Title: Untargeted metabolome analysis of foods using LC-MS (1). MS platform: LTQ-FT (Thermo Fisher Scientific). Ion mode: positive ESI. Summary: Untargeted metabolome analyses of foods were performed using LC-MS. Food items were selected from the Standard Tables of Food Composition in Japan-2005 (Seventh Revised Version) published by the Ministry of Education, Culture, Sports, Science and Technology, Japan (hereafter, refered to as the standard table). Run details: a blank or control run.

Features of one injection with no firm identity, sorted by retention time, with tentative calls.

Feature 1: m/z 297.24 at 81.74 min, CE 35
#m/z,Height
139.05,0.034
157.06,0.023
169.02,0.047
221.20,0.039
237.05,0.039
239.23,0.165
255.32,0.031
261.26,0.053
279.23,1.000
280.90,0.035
Best ion formula, uncertain: C18H33O3+. The call may need more than this one scan.

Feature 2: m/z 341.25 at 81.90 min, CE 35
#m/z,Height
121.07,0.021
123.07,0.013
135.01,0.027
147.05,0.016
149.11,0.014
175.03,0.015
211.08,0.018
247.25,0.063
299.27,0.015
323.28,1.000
Best ion formula, uncertain: C23H33O2+. The call may need more than this one scan.

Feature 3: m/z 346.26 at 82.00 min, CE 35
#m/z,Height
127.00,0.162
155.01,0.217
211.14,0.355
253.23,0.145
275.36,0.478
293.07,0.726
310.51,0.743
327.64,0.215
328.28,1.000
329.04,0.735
Best ion formula, uncertain: C18H36NO5+. The call may need more than this one scan.

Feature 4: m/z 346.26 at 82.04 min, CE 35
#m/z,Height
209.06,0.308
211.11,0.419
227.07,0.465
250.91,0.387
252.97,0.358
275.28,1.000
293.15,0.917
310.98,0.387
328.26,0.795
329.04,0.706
Best ion formula, uncertain: C18H36NO5+. The call may need more than this one scan.

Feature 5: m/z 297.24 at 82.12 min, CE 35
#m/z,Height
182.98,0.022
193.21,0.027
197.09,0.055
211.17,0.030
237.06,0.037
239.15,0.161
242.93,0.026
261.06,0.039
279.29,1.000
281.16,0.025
Best ion formula, uncertain: C18H33O3+. The call may need more than this one scan.

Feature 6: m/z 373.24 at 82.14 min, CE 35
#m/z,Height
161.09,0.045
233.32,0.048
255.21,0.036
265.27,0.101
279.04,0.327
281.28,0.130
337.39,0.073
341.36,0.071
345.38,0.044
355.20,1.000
Best ion formula, uncertain: C23H33O4+. The call may need more than this one scan.

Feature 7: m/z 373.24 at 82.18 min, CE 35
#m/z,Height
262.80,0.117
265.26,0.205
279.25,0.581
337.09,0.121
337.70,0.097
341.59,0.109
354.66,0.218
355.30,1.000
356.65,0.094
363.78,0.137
Best ion formula, uncertain: C23H33O4+. The call may need more than this one scan.

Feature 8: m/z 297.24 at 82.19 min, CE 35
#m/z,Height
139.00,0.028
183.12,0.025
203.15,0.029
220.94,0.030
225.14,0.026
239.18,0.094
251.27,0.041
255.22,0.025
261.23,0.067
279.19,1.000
Best ion formula, uncertain: C18H33O3+. This scan alone may not settle the call.
